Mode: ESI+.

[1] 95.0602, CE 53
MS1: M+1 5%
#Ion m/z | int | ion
54.0344 | 100 | C3H4N+ (loss of C2H3N)
Annotation?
Composition C5H7N2+; not identified further. Observed at 4.7 min.

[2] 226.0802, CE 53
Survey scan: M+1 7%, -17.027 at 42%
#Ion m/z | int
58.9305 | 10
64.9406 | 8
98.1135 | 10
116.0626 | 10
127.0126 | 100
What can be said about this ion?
Ion formula probably C12H15ClNO+. The selected precursor is its M+2 isotope peak. Observed at 4.7 min.

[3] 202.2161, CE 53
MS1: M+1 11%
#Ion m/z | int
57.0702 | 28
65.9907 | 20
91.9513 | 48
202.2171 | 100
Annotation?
Ion formula probably C12H28NO+. Observed at 4.8 min.

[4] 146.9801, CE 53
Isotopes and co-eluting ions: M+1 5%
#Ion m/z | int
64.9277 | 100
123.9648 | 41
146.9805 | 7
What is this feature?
Reads as inorganic or metal-containing ion. This scan alone may not settle the call. Observed at 4.7 min.

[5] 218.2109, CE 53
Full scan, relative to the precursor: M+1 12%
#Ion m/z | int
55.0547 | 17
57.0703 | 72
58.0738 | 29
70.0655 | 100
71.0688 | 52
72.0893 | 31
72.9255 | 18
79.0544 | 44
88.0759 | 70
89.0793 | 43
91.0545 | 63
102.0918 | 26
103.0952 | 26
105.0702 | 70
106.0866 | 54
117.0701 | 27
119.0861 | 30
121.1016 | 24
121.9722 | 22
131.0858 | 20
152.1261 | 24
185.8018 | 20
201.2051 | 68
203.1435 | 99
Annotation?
Composition C12H28NO2+; not identified further. Observed at 4.9 min.

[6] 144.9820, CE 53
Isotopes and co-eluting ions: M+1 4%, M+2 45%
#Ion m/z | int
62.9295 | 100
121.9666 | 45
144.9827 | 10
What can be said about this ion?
Reads as inorganic or metal-containing ion. Observed at 4.7 min.

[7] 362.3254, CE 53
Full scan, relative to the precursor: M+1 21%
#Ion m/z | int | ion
88.0760 | 81 | C4H10NO+
91.9525 | 49 | 
154.1491 | 24 | 
362.3260 | 100 | C20H44NO4+ (precursor)
Annotation?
Ion formula probably C20H44NO4+. Observed at 4.8 min.

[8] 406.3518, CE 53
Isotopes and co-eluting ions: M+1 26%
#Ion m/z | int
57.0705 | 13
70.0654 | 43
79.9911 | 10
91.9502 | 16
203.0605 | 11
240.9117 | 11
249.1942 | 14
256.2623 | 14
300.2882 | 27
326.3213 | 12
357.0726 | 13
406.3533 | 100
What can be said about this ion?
Ion formula probably C22H48NO5+. This scan alone may not settle the call. Observed at 4.7 min.

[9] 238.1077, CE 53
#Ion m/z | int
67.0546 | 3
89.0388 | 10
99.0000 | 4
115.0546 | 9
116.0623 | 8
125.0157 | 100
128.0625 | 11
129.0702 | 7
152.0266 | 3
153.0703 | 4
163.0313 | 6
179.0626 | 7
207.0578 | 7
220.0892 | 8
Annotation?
Ion formula probably C12H17N2OS+. The selected precursor is its M+1 isotope peak. The spectrum may be mixed. Observed at 4.7 min.

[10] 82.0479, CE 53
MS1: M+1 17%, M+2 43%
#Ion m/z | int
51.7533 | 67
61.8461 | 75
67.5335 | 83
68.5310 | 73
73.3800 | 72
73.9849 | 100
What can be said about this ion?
Composition C4H5N2+; not identified further. The selected precursor is its M+1 isotope peak. Observed at 4.7 min.

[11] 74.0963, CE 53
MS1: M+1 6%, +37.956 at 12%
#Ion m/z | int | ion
56.7126 | 3 | 
58.0655 | 12 | C3H8N+ (loss of CH4)
59.0733 | 9 | 
60.9591 | 4 | 
61.9465 | 4 | 
68.5618 | 4 | 
70.4896 | 3 | 
74.0966 | 100 | C4H12N+ (precursor)
Best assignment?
C4H12N+; most likely C4H11N as [M+H]+. No structure assigned. Likely class: Organonitrogen compounds. Observed at 4.8 min.
Chance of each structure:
- N,N-Dimethylethylamine, CCN(C)C as [M+H]+, p=45%
- Tetramethylammonium, C[N+](C)(C)C as [M]+, p=35%
- none of these, p=20%

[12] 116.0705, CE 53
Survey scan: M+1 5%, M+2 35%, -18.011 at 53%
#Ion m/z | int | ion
70.0654 | 100 | C4H8N+ (loss of CH2O2)
71.0130 | 34 | C3H3O2+ (loss of C2H7N)
88.0396 | 28 | C3H6NO2+ (loss of C2H4)
100.0245 | 5 | 
116.0710 | 18 | C5H10NO2+ (precursor)
What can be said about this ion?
C5H10NO2+; most likely C5H9NO2 as [M+H]+. No structure assigned. Observed at 4.8 min.
Chance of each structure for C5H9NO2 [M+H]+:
- Proline, O=C(O)C1CCCN1, p=41%
- none of these, p=59%

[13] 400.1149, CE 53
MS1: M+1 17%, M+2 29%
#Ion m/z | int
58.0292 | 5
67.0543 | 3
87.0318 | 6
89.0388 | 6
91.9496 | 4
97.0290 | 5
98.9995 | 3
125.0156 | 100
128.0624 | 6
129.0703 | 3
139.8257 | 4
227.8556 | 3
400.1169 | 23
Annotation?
Ranked ion formulas (unconfirmed): C18H23ClNO7+ (score 0.69, explains 77%); C17H23NO8P+ (score 0.30, explains 77%). If C18H23ClNO7+: main product ions: 125.0156 C7H6Cl+, 97.0290 C5H5O2+, 89.0388 C7H5+. Observed at 4.8 min.

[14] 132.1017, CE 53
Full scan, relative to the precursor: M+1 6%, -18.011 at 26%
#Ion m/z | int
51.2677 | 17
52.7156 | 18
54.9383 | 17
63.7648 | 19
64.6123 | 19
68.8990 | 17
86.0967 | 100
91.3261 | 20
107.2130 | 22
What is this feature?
C6H14NO2+; most likely C6H13NO2 as [M+H]+. No structure assigned. Some main peaks are unassigned, so the spectrum may be mixed. Observed at 4.8 min.

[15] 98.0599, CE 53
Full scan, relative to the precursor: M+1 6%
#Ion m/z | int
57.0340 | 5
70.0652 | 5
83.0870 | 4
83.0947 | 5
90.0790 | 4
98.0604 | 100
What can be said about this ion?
Ion formula probably C5H8NO+. Observed at 4.8 min.

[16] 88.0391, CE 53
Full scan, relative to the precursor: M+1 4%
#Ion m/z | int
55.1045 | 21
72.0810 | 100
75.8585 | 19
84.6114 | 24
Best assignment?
Ion formula probably C3H6NO2+. This scan alone may not settle the call. Some main peaks are unassigned, so the spectrum may be mixed. Observed at 4.9 min.

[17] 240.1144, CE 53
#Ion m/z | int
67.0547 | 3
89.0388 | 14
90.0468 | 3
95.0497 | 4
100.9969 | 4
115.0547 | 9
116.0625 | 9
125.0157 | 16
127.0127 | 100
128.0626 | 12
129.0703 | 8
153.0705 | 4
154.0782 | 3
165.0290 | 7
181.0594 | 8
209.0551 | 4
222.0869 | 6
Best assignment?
Unassigned. The spectrum may be mixed. Observed at 4.8 min.

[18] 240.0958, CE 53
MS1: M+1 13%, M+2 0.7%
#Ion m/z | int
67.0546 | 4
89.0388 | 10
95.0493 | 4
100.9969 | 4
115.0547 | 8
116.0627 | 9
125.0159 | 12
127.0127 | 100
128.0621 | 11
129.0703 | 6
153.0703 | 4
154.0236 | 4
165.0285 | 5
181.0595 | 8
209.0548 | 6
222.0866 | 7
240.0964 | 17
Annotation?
Composition C13H17ClNO+; not identified further. The selected precursor is its M+2 isotope peak. Observed at 4.8 min.

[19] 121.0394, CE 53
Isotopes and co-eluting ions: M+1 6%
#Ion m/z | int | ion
59.0075 | 15 | 
66.0341 | 25 | C4H4N+ (loss of C2HNO)
93.0451 | 71 | C5H5N2+ (loss of CO)
121.0399 | 100 | C6H5N2O+ (precursor)
Best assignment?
C6H5N2O+; most likely C6H4N2O as [M+H]+. No structure assigned. Observed at 4.7 min.

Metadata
Source: Rattus norvegicus
Instrument: Thermo Q Exactive Orbitrap
Study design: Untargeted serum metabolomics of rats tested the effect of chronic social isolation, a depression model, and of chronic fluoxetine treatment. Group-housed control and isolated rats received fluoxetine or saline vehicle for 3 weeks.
Time: 3 weeks treatment
Health: control (group housed)
Material: serum
Treatment: vehicle (saline)
Run details: group: Control
Title: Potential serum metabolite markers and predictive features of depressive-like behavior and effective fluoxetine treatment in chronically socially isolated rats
